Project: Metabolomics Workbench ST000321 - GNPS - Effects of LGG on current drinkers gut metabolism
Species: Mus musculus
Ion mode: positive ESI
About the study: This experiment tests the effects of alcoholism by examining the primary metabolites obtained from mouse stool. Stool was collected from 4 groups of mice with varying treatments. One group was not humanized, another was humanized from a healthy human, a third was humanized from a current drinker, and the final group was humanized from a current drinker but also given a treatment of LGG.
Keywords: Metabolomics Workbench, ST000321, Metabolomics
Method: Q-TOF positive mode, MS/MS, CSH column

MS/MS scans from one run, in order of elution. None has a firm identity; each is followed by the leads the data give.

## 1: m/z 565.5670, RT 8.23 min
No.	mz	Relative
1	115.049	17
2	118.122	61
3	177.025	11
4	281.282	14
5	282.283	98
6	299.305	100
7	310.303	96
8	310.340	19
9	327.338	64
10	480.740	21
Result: Best ion formula, uncertain: C36H73N2O2+. Some main peaks are unassigned, so the spectrum may be mixed.

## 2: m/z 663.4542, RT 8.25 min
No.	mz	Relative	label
1	310.301	19
2	428.241	17
3	439.202	16	C26H32O4P+
4	458.857	17
5	467.138	18
6	495.267	96	C30H40O4P+
7	496.269	16
8	551.325	100	C34H48O4P+
9	607.391	94	C38H56O4P+ (loss of C4H8)
10	663.460	37
Result: [M+H]+ of C42H63O4P; a weak lead is Tris(2,4-di-tert-butylphenyl)phosphate, CC(C)(C)c1ccc(OP(=O)(Oc2ccc(C(C)(C)C)cc2C(C)(C)C)Oc2ccc(C(C)(C)C)cc2C(C)(C)C)c(C(C)(C)C)c1 or something close to it. This scan alone may not settle the call. (p = 0.57).
Ranked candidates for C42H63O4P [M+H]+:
0.42 Tris(2,4-di-tert-butylphenyl)phosphate, CC(C)(C)c1ccc(OP(=O)(Oc2ccc(C(C)(C)C)cc2C(C)(C)C)Oc2ccc(C(C)(C)C)cc2C(C)(C)C)c(C(C)(C)C)c1
0.58 not listed

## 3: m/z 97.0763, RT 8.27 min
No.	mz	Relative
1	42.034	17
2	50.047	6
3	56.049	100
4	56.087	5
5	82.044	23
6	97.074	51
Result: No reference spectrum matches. Tentative formulas, best first: C5H9N2+ (score 0.49, explains 60%). Small ions: 56.049 C3H6N+, 42.034 C2H4N+.

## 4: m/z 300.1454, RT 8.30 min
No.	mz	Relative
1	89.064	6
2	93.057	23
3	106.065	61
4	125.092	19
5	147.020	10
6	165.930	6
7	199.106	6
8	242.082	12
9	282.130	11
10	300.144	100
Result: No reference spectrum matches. Formula: undetermined. Small ions: 106.065 C7H8N+.

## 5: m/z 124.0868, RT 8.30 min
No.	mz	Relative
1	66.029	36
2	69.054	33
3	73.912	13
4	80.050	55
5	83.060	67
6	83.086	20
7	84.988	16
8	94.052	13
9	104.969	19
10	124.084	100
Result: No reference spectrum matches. Formula: undetermined. Small ions: 83.086 C6H11+, 83.060 C4H7N2+, 80.050 C5H6N+.

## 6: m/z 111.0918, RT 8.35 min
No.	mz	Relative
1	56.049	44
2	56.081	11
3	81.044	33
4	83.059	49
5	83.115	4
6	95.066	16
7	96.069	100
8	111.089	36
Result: Ion formula C6H11N2+; adduct and structure open.

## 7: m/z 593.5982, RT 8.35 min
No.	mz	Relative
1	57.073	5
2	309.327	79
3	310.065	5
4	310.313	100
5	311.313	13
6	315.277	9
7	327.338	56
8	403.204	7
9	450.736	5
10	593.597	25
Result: Ion formula C38H77N2O2+; adduct and structure open. This scan alone may not settle the call.

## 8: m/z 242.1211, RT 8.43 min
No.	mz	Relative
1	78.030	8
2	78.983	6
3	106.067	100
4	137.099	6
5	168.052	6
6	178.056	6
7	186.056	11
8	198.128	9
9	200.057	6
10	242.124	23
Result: Ion formula C12H20NO2S+; adduct and structure open. This scan alone may not settle the call.

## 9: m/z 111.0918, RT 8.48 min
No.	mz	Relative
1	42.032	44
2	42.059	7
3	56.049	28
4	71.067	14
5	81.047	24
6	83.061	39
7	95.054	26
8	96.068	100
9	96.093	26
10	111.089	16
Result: Ion formula C6H11N2+; adduct and structure open.

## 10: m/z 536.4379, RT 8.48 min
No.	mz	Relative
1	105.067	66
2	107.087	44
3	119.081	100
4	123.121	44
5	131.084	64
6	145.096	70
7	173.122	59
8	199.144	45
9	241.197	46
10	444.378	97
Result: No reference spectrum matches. Formula: undetermined. Small ions: 145.096 C6H13N2O2+, 119.081 C4H11N2O2+.

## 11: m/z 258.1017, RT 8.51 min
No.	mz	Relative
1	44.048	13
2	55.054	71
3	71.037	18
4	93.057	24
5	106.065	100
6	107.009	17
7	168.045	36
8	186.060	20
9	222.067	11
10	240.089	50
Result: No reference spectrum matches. Formula: undetermined. Neutral losses: H2O to 240.089. Small ions: 106.065 C7H8N+, 55.054 C4H7+.

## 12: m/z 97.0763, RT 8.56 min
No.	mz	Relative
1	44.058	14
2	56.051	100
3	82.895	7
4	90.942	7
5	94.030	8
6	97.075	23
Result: Best ion formula, uncertain: C5H9N2+. Some main peaks are unassigned, so the spectrum may be mixed.

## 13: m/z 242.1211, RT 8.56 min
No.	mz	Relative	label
1	78.035	6
2	106.066	100	C7H8N+
3	126.031	9
4	132.046	7
5	150.037	7
6	168.047	8	C8H10NOS+ (loss of C4H10O)
7	175.097	7
8	187.099	10
9	200.070	9
10	242.119	18	precursor
Result: C12H20NO2S+; most likely C12H19NO2S as [M+H]+. No structure assigned. This scan alone may not settle the call. (p = 0.90)

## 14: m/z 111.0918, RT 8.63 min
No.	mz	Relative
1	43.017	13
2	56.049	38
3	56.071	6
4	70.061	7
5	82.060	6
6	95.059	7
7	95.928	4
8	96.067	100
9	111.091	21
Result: Ion formula C6H11N2+; adduct and structure open. This scan alone may not settle the call.

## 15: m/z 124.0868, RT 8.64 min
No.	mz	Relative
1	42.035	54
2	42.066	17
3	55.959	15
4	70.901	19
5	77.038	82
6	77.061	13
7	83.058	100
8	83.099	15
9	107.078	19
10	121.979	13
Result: Best ion formula, uncertain: C6H10N3+. Some main peaks are unassigned, so the spectrum may be mixed.

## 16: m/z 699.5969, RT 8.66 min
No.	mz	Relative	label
1	57.072	52
2	61.010	30	C2H5S+
3	71.085	51	C5H11+
4	85.102	47	C6H13+
5	105.000	100	C3H5O2S+
6	111.114	21
7	113.059	22	C6H9O2+
8	378.798	21
9	429.297	45
10	699.597	26	precursor
Result: Best ion formula, uncertain: C42H83O5S+. This scan alone may not settle the call. (p = 0.71).
Ranked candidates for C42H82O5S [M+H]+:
0.17 octadecyl 3-(3-octadecoxy-3-oxopropyl)sulfinylpropanoate, CCCCCCCCCCCCCCCCCCOC(=O)CCS(=O)CCC(=O)OCCCCCCCCCCCCCCCCCC
0.83 not listed

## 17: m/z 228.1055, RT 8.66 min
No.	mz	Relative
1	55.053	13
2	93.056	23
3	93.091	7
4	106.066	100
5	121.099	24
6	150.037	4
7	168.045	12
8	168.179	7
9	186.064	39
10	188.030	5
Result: Best ion formula, uncertain: C11H18NO2S+. The call may need more than this one scan.

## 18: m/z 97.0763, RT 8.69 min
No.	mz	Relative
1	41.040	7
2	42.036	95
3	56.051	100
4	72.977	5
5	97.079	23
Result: Ion formula C5H9N2+; adduct and structure open. This scan alone may not settle the call. Some main peaks are unassigned, so the spectrum may be mixed.

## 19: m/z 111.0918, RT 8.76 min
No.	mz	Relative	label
1	54.032	23
2	54.054	4
3	55.043	17
4	56.052	21
5	81.048	18
6	88.904	4
7	95.060	38	C5H7N2+ (loss of CH4)
8	96.068	100
9	96.118	5
10	111.094	18
Result: Ion formula C6H11N2+; adduct and structure open. Class: Azoles. This scan alone may not settle the call. (p = 0.98)

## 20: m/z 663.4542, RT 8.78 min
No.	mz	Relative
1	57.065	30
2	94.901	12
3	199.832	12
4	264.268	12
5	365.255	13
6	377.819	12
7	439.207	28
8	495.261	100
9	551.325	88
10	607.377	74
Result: C42H64O4P+; most likely C42H63O4P as [M+H]+. No structure assigned. Some main peaks are unassigned, so the spectrum may be mixed.

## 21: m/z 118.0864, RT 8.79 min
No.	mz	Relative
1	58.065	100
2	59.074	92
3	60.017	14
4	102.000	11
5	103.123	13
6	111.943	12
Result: Ion formula C5H12NO2+; adduct and structure open.

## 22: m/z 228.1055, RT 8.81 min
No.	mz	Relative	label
1	93.059	32
2	106.065	100	C7H8N+
3	123.087	4
4	150.037	4
5	168.050	10
6	186.060	48
7	186.133	4
8	192.161	7
Result: Best ion formula, uncertain: C11H18NO2S+. The call may need more than this one scan. (p = 0.79)

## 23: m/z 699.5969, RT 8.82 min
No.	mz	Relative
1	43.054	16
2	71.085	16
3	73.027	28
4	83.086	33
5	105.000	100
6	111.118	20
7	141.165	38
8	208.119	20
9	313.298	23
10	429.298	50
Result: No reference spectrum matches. Formula: undetermined. Small ions: 83.086 C6H11+, 71.085 C5H11+, 43.054 C3H7+.

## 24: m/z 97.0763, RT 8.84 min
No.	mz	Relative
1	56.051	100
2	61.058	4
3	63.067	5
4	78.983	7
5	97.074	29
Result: Best ion formula, uncertain: C5H9N2+. Some main peaks are unassigned, so the spectrum may be mixed.

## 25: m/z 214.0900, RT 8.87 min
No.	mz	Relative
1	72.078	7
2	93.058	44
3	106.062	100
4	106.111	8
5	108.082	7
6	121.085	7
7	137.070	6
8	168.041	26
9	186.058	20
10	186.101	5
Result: C10H16NO2S+; most likely C10H15NO2S as [M+H]+. No structure assigned. Some main peaks are unassigned, so the spectrum may be mixed.

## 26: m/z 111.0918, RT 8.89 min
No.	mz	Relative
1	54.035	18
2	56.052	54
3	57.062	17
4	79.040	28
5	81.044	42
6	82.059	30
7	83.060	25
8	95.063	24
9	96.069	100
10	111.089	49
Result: Ion formula C6H11N2+; adduct and structure open.

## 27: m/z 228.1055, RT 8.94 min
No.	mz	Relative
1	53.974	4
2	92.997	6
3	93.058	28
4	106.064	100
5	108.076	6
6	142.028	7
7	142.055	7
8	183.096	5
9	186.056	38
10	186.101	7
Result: Best ion formula, uncertain: C11H18NO2S+. This scan alone may not settle the call.

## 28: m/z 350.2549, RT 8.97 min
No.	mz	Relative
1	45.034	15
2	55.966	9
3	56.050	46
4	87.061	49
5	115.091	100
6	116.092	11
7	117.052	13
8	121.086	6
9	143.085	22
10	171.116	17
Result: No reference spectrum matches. Formula: undetermined. Small ions: 171.116 C13H15+, 143.085 C11H11+, 121.086 C5H13O3+, 56.050 C3H6N+.

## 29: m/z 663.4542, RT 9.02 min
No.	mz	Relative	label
1	165.983	6
2	218.027	7
3	328.221	9
4	429.231	6
5	439.204	9	C26H32O4P+
6	495.264	56	C30H40O4P+
7	527.514	5
8	551.325	100	C34H48O4P+
9	607.392	69	C38H56O4P+ (loss of C4H8)
10	607.529	6
Result: Likely Tris(2,4-di-tert-butylphenyl)phosphate, CC(C)(C)c1ccc(OP(=O)(Oc2ccc(C(C)(C)C)cc2C(C)(C)C)Oc2ccc(C(C)(C)C)cc2C(C)(C)C)c(C(C)(C)C)c1 or a close isomer (C42H63O4P, [M+H]+). Class: Organic phosphoric acids and derivatives. (p = 0.90).
Ranked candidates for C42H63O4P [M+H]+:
0.45 Tris(2,4-di-tert-butylphenyl)phosphate, CC(C)(C)c1ccc(OP(=O)(Oc2ccc(C(C)(C)C)cc2C(C)(C)C)Oc2ccc(C(C)(C)C)cc2C(C)(C)C)c(C(C)(C)C)c1
0.55 not listed

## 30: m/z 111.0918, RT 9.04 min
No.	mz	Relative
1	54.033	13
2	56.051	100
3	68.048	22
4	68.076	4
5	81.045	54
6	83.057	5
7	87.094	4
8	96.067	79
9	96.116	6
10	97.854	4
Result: Ion formula C6H11N2+; adduct and structure open.

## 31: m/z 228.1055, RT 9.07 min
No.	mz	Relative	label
1	93.057	77	C6H7N+•
2	95.091	15
3	97.067	9
4	106.064	100	C7H8N+
5	106.118	15
6	148.109	15
7	150.035	13
8	182.051	17
9	186.054	17
10	192.013	11
Result: C11H18NO2S+; most likely C11H17NO2S as [M+H]+. No structure assigned. This scan alone may not settle the call. (p = 0.70).
Ranked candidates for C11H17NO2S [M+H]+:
0.11 N-(2-propan-2-ylsulfonylethyl)aniline, CC(C)S(=O)(=O)CCNc1ccccc1
0.89 not listed

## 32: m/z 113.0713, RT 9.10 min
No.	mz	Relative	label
1	67.029	4
2	69.044	100	C3H5N2+ (loss of C2H4O)
3	69.075	9
4	85.940	4
5	95.056	4
6	98.978	6
7	106.102	4
Result: C5H9N2O+; most likely C5H8N2O as [M+H]+. No structure assigned. (p = 0.90).
Ranked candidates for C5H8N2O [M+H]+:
0.30 OCCn1ccnc1
0.04 1-(2,5-dihydro-1H-imidazol-2-yl)ethanone, CC(=O)C1N=CCN1
0.66 not listed

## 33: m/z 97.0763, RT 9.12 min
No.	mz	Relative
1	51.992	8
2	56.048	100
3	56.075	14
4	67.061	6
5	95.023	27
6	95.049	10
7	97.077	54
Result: Ion formula C5H9N2+; adduct and structure open. This scan alone may not settle the call.

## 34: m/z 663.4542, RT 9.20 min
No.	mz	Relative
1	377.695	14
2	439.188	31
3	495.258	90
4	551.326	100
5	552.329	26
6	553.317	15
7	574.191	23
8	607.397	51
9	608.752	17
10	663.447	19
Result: Ion formula C42H64O4P+; adduct and structure open. Some main peaks are unassigned, so the spectrum may be mixed.
